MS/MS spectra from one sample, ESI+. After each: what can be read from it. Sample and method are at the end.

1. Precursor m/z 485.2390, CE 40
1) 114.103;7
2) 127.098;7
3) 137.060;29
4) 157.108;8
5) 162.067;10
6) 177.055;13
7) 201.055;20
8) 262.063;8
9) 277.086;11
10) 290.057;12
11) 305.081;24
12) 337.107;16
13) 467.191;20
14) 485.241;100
Ion formula probably C25H33N4O6+. This ion alone may not settle the call. Estimated probability 0.74. The spectrum may be mixed. It comes off at 5.4 min.
Fragment ions: 485.241 C25H33N4O6+ (precursor) | 337.107 C20H17O5+ | 277.086 C18H13O3+ | 262.063 C15H8N3O2+ | 201.055 C12H9O3+ | 177.055 C10H9O3+ | 162.067 C8H8N3O+ | 157.108 C6H13N4O+ | 137.060 C8H9O2+ | 127.098 C5H11N4+ | 114.103 C5H12N3+

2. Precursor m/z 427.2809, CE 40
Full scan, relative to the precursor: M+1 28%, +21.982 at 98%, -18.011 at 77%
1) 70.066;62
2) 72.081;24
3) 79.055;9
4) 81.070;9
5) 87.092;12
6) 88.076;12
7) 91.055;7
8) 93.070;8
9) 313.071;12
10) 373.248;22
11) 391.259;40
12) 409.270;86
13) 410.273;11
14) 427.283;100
Ion C22H39N2O6+, likely [M+H]+ of C22H38N2O6; structure open. Estimated probability 0.77. It comes off at 5.5 min.
Fragment ions: 427.283 C22H39N2O6+ (precursor) | 409.270 C22H37N2O5+ (loss of H2O) | 391.259 C22H35N2O4+ (loss of 2 H2O) | 373.248 C22H33N2O3+ (loss of 3 H2O) | 93.070 C7H9+ | 91.055 C7H7+ | 88.076 C4H10NO+ | 87.092 C4H11N2+ | 81.070 C6H9+ | 79.055 C6H7+ | 72.081 C4H10N+ | 70.066 C4H8N+

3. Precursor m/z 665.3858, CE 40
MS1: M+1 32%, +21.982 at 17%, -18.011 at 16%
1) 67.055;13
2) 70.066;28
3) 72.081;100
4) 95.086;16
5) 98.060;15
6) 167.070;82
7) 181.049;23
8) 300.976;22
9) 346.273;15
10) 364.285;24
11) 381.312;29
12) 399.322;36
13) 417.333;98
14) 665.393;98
Fragments with one fitting formula: 98.060 C5H8NO+, 95.086 C7H11+, 72.081 C4H10N+, 70.066 C4H8N+, 67.055 C5H7+. It comes off at 5.5 min.

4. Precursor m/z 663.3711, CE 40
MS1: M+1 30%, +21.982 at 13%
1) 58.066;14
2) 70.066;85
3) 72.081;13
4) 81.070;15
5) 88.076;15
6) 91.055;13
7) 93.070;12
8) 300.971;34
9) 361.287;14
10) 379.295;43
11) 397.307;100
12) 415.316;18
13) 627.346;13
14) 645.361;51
Losses from the precursor: H2O to 645.361. Fragments with one fitting formula: 93.070 C7H9+, 91.055 C7H7+, 88.076 C4H10NO+, 81.070 C6H9+, 72.081 C4H10N+, 70.066 C4H8N+, 58.066 C3H8N+. Formula candidates: C31H55N2O13+ 0.31. It comes off at 5.6 min.

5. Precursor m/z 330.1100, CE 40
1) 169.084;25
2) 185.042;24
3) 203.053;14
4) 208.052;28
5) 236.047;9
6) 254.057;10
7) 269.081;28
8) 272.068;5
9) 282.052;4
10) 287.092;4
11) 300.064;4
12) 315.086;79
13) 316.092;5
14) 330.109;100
Formula candidates: C14H21NO6P+ 0.43. It comes off at 5.7 min.

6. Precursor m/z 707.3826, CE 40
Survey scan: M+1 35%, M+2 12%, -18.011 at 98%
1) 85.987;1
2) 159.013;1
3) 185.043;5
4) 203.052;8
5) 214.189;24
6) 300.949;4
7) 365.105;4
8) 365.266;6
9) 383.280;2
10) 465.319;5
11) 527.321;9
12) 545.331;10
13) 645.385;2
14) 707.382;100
Losses from the precursor: C6H10O5 to 545.331, C6H12O6 to 527.321. It comes off at 5.9 min.

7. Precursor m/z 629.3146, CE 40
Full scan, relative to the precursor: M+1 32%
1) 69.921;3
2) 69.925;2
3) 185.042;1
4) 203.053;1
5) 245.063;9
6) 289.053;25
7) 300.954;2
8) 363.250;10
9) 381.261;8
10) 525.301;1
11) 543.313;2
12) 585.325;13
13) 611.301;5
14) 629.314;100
Ion C29H50NaO13+, likely [M+Na]+ of C29H50O13; structure open. Estimated probability 0.73. It comes off at 6.0 min.
Fragment ions: 629.314 C29H50NaO13+ (precursor) | 585.325 C28H50NaO11+ (loss of CO2) | 543.313 C26H48NaO10+ (loss of C3H2O3) | 289.053 C9H14NaO9+ | 245.063 C8H14NaO7+ | 203.053 C6H12NaO6+

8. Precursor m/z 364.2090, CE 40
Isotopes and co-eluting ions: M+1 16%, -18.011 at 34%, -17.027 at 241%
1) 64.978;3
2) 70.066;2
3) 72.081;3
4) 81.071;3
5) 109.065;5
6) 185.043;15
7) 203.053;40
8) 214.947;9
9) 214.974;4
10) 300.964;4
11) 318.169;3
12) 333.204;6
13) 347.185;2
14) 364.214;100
Fragments with one fitting formula: 109.065 C7H9O+, 81.071 C6H9+, 72.081 C4H10N+, 70.066 C4H8N+. It comes off at 6.0 min.

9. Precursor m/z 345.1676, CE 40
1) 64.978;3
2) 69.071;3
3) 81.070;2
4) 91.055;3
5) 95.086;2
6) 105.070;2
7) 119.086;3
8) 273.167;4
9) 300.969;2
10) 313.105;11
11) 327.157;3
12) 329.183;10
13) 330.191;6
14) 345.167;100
Fragments with one fitting formula: 119.086 C9H11+, 105.070 C8H9+, 95.086 C7H11+, 91.055 C7H7+, 81.070 C6H9+, 69.071 C5H9+. The spectrum may be mixed. It comes off at 6.0 min.

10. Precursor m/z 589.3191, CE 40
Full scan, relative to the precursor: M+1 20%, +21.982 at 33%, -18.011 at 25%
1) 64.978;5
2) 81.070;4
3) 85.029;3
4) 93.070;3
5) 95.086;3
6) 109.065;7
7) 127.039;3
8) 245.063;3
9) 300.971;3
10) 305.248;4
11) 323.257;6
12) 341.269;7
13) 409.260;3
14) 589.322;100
Fragments with one fitting formula: 109.065 C7H9O+, 95.086 C7H11+, 93.070 C7H9+, 85.029 C4H5O2+, 81.070 C6H9+. It comes off at 6.0 min.

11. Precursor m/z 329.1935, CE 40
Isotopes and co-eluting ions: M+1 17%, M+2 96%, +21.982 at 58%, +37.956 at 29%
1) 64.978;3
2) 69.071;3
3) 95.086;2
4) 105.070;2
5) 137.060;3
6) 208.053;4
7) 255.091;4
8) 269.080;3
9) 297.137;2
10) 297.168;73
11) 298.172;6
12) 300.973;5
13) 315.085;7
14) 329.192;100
Losses from the precursor: CH4O to 297.168. It comes off at 6.1 min.

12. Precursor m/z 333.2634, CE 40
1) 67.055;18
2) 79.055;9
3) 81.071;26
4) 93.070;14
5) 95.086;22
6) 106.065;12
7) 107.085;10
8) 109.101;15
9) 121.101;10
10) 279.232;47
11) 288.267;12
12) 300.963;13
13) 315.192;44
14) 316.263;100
Ion C18H37O5+, likely [M+H]+ of C18H36O5; structure open. The spectrum may be mixed. It comes off at 6.3 min.

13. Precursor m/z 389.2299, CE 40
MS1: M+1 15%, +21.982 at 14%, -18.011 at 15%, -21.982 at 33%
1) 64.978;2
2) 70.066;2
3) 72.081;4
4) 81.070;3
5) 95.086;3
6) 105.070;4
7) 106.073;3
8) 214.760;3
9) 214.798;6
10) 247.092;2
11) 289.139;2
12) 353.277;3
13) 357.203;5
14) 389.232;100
Fragments with one fitting formula: 105.070 C8H9+, 95.086 C7H11+, 81.070 C6H9+, 72.081 C4H10N+, 70.066 C4H8N+. It comes off at 6.3 min.

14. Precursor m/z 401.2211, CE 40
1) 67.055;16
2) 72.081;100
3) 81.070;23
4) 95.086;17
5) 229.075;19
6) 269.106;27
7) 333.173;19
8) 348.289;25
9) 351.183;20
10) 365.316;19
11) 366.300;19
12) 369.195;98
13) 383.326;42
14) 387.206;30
Losses from the precursor: CH4O to 369.195. Fragments with one fitting formula: 95.086 C7H11+, 81.070 C6H9+, 72.081 C4H10N+, 67.055 C5H7+. The spectrum may be mixed. It comes off at 6.4 min.

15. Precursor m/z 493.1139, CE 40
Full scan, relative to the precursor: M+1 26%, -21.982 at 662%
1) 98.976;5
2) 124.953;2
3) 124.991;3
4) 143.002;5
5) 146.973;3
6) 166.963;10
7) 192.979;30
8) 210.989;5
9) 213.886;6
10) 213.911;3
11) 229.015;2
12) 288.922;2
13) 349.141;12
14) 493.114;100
No annotation. It comes off at 6.4 min.

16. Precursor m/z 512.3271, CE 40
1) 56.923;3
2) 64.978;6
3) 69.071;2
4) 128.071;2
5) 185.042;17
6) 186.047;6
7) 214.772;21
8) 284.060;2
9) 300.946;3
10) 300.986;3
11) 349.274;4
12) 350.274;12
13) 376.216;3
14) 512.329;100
Losses from the precursor: C6H10O5 to 350.274. Fragments with one fitting formula: 69.071 C5H9+. It comes off at 6.5 min.

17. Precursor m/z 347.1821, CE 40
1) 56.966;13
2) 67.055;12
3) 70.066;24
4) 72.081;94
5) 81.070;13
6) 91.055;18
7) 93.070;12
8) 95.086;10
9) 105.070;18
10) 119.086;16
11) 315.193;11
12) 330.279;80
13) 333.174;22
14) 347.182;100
Fragments with one fitting formula: 119.086 C9H11+, 105.070 C8H9+, 95.086 C7H11+, 93.070 C7H9+, 91.055 C7H7+, 81.070 C6H9+, 72.081 C4H10N+, 70.066 C4H8N+, 67.055 C5H7+. The spectrum may be mixed. It comes off at 6.7 min.

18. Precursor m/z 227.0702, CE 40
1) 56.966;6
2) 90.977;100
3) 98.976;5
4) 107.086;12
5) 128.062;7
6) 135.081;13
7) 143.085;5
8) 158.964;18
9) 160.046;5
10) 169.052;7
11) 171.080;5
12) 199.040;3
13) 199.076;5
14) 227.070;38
Ion C14H11O3+, likely [M+H]+ of C14H10O3; structure open. Some main peaks are unassigned, so the spectrum may be mixed. The spectrum may be mixed. It comes off at 6.8 min.

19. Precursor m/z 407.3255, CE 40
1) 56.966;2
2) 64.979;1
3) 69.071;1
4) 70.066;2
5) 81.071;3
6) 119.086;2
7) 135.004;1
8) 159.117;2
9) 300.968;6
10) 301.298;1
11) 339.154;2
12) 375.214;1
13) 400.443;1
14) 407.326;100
The ion is C22H44N2NaO3+. This ion alone may not settle the call. The spectrum may be mixed. It comes off at 6.8 min.

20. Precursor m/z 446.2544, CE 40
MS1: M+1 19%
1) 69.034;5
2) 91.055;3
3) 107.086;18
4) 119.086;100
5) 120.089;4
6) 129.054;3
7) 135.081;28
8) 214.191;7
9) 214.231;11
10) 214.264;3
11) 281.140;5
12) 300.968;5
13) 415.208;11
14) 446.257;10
Ion C25H36NO6+, likely [M+NH4]+ of C25H32O6; structure open. Estimated probability 0.87. It comes off at 6.8 min.
Fragment ions: 446.257 C25H36NO6+ (precursor) | 281.140 C15H21O5+ | 135.081 C9H11O+ | 119.086 C9H11+ | 107.086 C8H11+ | 69.034 C4H5O+
Possible structures for C25H32O6 [M+NH4]+ (probability): Cc1ccc(C2OC(C(O)CO)C3OC(c4ccc(C)c(C)c4)OC(C)C3O2)cc1C (13%) | Cc1ccc(C2OC3COC(c4ccc(C(C)C)cc4)OC3C(C(O)CO)O2)cc1C (9%) | Cc1ccc(C2OCC3OC(c4ccc(C(C)C)cc4)OC(C(O)CO)C3O2)cc1C (5%) | none of these (73%)

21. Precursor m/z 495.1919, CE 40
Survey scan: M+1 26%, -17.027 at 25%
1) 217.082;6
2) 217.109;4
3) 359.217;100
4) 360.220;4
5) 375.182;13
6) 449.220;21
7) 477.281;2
Formula candidates: C28H32FN2OS2+ 0.31. It comes off at 6.9 min.

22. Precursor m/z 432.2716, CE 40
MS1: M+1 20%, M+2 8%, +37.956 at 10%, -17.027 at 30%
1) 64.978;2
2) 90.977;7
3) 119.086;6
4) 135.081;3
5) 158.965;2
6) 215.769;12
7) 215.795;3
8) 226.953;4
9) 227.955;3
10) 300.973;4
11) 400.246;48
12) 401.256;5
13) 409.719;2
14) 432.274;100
Ion formula probably C23H39NNaO5+. This ion alone may not settle the call. Estimated probability 0.75. It comes off at 7.2 min.
Fragment ions: 432.274 C23H39NNaO5+ (precursor) | 401.256 C22H36NNaO4+• | 400.246 C22H35NNaO4+ (loss of CH4O) | 135.081 C9H11O+ | 119.086 C9H11+

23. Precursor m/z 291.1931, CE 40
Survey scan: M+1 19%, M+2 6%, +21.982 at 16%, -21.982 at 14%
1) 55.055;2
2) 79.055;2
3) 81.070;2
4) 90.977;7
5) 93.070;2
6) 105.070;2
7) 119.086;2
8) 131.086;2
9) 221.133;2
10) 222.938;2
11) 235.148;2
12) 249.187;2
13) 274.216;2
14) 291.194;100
Fragments with one fitting formula: 93.070 C7H9+, 81.070 C6H9+, 79.055 C6H7+, 55.055 C4H7+. It comes off at 7.5 min.

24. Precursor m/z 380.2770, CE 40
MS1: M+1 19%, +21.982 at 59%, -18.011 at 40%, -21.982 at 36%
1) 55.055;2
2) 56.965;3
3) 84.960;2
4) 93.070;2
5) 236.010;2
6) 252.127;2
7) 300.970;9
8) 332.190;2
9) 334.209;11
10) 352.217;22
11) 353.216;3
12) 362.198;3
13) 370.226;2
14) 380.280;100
Fragments with one fitting formula: 93.070 C7H9+, 55.055 C4H7+. It comes off at 7.5 min.

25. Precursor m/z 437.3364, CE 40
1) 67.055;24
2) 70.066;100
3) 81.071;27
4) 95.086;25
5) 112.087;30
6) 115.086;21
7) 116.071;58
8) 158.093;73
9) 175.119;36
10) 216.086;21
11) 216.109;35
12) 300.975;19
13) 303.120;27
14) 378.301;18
Fragments with one fitting formula: 158.093 C6H12N3O2+, 116.071 C5H10NO2+, 115.086 C5H11N2O+, 112.087 C5H10N3+, 95.086 C7H11+, 81.071 C6H9+, 70.066 C4H8N+, 67.055 C5H7+. The spectrum may be mixed. It comes off at 7.6 min.

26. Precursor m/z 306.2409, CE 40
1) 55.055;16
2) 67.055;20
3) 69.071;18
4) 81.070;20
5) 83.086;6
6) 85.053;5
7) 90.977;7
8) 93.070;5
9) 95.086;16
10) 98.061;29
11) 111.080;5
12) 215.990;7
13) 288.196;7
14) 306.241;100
Fragments with one fitting formula: 98.061 C5H8NO+, 95.086 C7H11+, 93.070 C7H9+, 83.086 C6H11+, 81.070 C6H9+, 69.071 C5H9+, 67.055 C5H7+, 55.055 C4H7+. The spectrum may be mixed. It comes off at 7.7 min.

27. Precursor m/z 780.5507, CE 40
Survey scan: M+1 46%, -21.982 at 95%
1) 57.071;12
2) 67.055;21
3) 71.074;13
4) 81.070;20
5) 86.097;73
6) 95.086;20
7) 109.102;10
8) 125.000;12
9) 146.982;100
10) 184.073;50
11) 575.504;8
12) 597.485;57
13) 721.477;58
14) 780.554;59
Ion C42H80NNaO8P+, likely [M+Na]+ of C42H80NO8P; structure open. Likely class: Glycerophospholipids. Estimated probability 0.90. It comes off at 7.9 min.
Fragment ions: 780.554 C42H80NNaO8P+ (precursor) | 721.477 C39H71NaO8P+ (loss of C3H9N) | 146.982 C2H5NaO4P+ | 109.102 C8H13+ | 95.086 C7H11+ | 86.097 C5H12N+ | 81.070 C6H9+ | 67.055 C5H7+ | 57.071 C4H9+

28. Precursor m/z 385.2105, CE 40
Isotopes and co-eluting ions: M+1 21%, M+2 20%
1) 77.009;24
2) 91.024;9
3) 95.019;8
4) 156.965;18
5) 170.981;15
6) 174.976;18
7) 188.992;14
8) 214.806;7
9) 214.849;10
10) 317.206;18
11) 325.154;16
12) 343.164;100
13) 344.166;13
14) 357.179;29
Losses from the precursor: C2H4 to 357.179, C3H6 to 343.164. It comes off at 8.0 min.

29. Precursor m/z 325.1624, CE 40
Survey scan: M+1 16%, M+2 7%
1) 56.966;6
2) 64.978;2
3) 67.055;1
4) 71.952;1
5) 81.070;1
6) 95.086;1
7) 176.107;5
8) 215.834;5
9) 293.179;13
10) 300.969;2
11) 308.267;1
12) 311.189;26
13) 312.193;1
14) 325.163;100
Ion formula probably C15H26NaO6+. This spectrum alone may not be enough to confirm it. It comes off at 8.2 min.

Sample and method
Species: Triticum aestivum
Mass spectrometer: Thermo Q Exactive HF-X Orbitrap
Material: grain
Strain: Zhoumai 22
Method: positive polarity, C18
Extract: 80% methanol
Sample: chromatography: Reversed phase; Thermo Hypersil GOLD C18 (100 x 2.1mm, 1.9um); sample source: wheat grains
Title: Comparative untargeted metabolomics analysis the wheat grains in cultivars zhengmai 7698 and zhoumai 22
